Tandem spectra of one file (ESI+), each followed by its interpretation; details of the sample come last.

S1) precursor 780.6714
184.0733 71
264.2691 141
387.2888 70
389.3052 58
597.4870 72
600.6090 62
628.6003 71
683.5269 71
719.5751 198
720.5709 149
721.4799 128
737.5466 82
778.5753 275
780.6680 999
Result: Tentative composition C47H90NO7+. This scan alone may not settle the call. Elutes at 8.2 min.

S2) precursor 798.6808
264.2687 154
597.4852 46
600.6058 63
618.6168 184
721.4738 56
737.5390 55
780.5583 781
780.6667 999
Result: Composition C47H92NO8+; not identified further. This scan alone may not settle the call. Elutes at 8.2 min.

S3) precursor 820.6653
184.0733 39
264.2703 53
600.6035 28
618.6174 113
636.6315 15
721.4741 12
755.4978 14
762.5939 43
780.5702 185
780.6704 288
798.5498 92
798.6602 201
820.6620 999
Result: Tentative composition C47H91NNaO8+. This ion alone may not settle the call. Elutes at 8.2 min.

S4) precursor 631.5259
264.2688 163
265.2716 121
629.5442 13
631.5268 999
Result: Composition C38H72NaO5+; not identified further. This ion alone may not settle the call. Elutes at 8.2 min.

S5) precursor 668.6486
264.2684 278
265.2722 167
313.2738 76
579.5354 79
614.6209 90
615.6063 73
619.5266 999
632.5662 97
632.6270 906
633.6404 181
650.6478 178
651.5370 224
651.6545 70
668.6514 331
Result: Likely inorganic or metal-containing ion. Confidence 0.80. Elutes at 8.4 min.

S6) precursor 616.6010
250.2523 200 C17H32N+
262.2524 226 C18H32N+
264.2696 97 C18H34N+
280.2625 74 C18H34NO+
498.1428 11
557.1627 121
598.5725 181 C41H74O2+•
616.6005 999 C41H78NO2+ (precursor)
Result: Tentative composition C41H78NO2+. Confidence 0.83. Elutes at 8.3 min.

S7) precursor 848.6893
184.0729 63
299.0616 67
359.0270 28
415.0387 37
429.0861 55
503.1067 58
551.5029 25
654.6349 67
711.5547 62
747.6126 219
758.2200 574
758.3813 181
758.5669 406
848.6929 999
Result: Tentative composition C49H95NNaO8+. This ion alone may not settle the call. Elutes at 8.6 min.

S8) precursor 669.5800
355.2841 449 C21H39O4+
381.2989 794 C23H41O4+
383.3153 110 C23H43O4+
409.3300 65
549.4860 222
577.5161 469
651.6468 266
654.5620 999
Result: Tentative composition C39H77N2O6+. This ion alone may not settle the call. Confidence 0.72. Elutes at 8.4 min.

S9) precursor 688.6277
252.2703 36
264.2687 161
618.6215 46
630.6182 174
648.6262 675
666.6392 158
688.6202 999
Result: Likely inorganic or metal-containing ion. Confidence 0.65. Elutes at 8.7 min.

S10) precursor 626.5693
264.2713 48
265.2723 83
325.2740 51 C20H37O3+
327.2865 207
339.2877 148 C21H39O3+
341.3016 44
591.5320 999 C38H71O4+
591.5906 214
626.5686 202 C38H76NO5+ (precursor)
Result: Likely formula C38H72O5 ([M+NH4]+, ion C38H76NO5+). This scan alone may not settle the call. Confidence 0.93. Elutes at 8.2 min.

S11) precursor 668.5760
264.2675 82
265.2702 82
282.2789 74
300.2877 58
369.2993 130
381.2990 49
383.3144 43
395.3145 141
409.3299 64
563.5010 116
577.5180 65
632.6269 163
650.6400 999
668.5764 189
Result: Composition C40H78NO6+; not identified further. Elutes at 8.6 min.

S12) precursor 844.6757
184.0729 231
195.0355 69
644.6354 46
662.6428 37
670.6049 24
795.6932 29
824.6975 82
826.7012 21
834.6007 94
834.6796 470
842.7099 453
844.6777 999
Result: Tentative composition C48H95NO8P+. Elutes at 8.4 min.

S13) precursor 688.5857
262.2540 197 C18H32N+
264.2698 100 C18H34N+
313.2538 46 C22H33O+
341.3045 168 C21H41O3+
387.2893 106 C25H39O3+
610.5891 55
618.5120 57 C38H68NO5+
618.6096 55
618.6325 43
628.5996 999
653.5487 157 C43H73O4+
671.5591 200 C43H75O5+
683.5225 835
688.5875 487 C43H78NO5+ (precursor)
Result: Tentative composition C43H78NO5+. Likely class: Glycerolipids. Confidence 0.80. Elutes at 8.1 min.

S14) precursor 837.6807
654.6143 143
778.6067 270 C44H86NNaO6P+
815.6992 18
835.0292 11
837.6783 999 C47H95N2NaO6P+ (precursor)
Result: Likely formula C47H95N2O6P ([M+Na]+, ion C47H95N2NaO6P+). Confidence 0.90. Elutes at 8.3 min.

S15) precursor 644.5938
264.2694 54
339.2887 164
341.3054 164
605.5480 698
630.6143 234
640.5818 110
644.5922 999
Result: Tentative composition C40H79NNaO3+. Elutes at 8.5 min.

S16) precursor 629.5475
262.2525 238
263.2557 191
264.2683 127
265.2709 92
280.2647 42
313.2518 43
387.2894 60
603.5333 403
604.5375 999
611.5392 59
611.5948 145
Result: Composition C41H73O4+; not identified further. This ion alone may not settle the call. Elutes at 8.1 min.

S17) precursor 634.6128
250.2524 142 C17H32N+
250.9932 53
262.2531 305 C18H32N+
264.2715 146
342.9240 43
360.9312 99
427.0106 101
445.0223 196
557.1596 74
598.5929 95 C41H76NO+
603.0305 163
616.1753 195
616.6010 999 C41H78NO2+
621.0410 267
Result: Probably Cer 41:2;O2, C41H79NO3, as [M+H]+. Confidence 0.76. Elutes at 8.3 min.

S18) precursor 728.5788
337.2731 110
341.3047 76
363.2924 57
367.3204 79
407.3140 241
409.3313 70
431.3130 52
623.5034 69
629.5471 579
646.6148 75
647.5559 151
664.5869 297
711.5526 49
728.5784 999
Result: Tentative composition C45H78NO6+. This scan alone may not settle the call. Elutes at 8.2 min.

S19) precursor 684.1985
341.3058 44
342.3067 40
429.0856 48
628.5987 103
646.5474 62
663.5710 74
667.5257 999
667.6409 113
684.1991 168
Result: Likely siloxane background ion. This scan alone may not settle the call. Confidence 0.93. Elutes at 8.1 min.

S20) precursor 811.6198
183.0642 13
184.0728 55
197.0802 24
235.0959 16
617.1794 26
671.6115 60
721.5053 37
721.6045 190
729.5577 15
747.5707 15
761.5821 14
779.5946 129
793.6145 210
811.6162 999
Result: Neutral losses: H2O to 793.6145, CH4O to 779.5946. Elutes at 8.5 min.

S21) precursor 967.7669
59.0633 37
668.6279 107 C49H80+•
792.6163 181 C50H82NO6+
829.7131 447 C52H95NO6+•
851.5835 41
851.6949 827 C58H91O4+
945.6208 43
945.7019 37
945.7747 818
967.7660 999 C59H103N2O8+ (precursor)
Result: Tentative composition C59H103N2O8+. This ion alone may not settle the call. Confidence 0.73. Elutes at 8.5 min.

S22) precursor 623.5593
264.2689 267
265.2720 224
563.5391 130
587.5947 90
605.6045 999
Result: Tentative composition C39H75O5+. Some main peaks are unassigned, so the spectrum may be mixed. Elutes at 8.4 min.

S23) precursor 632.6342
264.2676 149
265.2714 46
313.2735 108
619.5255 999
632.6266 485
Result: Tentative composition C42H82NO2+. This scan alone may not settle the call. Some main peaks are unassigned, so the spectrum may be mixed. Elutes at 8.4 min.

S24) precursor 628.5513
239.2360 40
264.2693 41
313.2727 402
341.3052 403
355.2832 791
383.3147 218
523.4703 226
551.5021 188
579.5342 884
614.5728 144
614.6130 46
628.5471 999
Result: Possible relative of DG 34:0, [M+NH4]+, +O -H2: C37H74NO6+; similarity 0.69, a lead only. Ranked ion formulas (unconfirmed): C37H74NO6+, score 0.74. Assuming C37H74NO6+: fragment formulas: 551.5021 C35H67O4+, 523.4703 C33H63O4+, 383.3147 C23H43O4+, 355.2832 C21H39O4+, 341.3052 C21H41O3+, 313.2727 C19H37O3+, 264.2693 C18H34N+, 239.2360 C16H31O+. Elutes at 8.3 min.

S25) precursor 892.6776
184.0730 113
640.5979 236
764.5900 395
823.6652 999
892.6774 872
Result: Tentative composition C52H95NO8P+. Elutes at 8.1 min.

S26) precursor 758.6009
184.0728 999 C5H15NO4P+
264.2686 63 C18H34N+
339.2898 324 C21H39O3+
367.3203 100 C23H43O3+
392.2904 59
420.3239 195 C22H47NO4P+
591.5338 69 C38H71O4+
617.5887 75 C41H77O3+
630.6141 143
648.6271 489 C42H82NO3+
651.5375 100 C39H74NO4P+•
651.6490 159
725.3967 141
725.5146 148
Result: Tentative composition C43H85NO7P+. Confidence 0.60. Elutes at 8.2 min.

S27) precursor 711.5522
407.3153 179
409.3297 172
601.5181 261
623.4999 16 C39H68NaO4+
689.5726 26
706.5947 370
706.6772 61
711.5521 999 C43H76NaO6+ (precursor)
Result: Composition C43H76NaO6+; not identified further. Likely class: Glycerolipids. This ion alone may not settle the call. Confidence 0.98. Elutes at 8.6 min.

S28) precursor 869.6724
59.0633 27
197.0801 19 C10H13O4+
235.0956 13 C13H15O4+
237.1127 8 C13H17O4+
729.5573 46 C40H78N2O7P+
761.5872 12 C46H82O6P+
779.5949 17 C46H84O7P+
793.6121 201 C47H86O7P+
811.6184 134 C47H88O8P+
851.6727 13
869.6758 999 C49H94N2O8P+ (precursor)
Result: Tentative composition C49H94N2O8P+. This ion alone may not settle the call. Confidence 0.70. Elutes at 8.5 min.

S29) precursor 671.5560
339.2886 110
341.3043 75 C21H41O3+
365.3037 104
367.3215 117 C23H43O3+
631.5640 999
649.5706 61
666.6058 379
Result: Tentative composition C41H76NaO5+. Confidence 0.54. Elutes at 8.5 min.

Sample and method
Organism: Rattus norvegicus
Preparation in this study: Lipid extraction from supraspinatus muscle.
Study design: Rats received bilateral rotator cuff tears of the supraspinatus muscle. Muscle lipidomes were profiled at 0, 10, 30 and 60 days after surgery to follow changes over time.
This injection: setting: right shoulder; material: supraspinatus muscle; time: 10 days after surgery; health: rotator cuff tear
Data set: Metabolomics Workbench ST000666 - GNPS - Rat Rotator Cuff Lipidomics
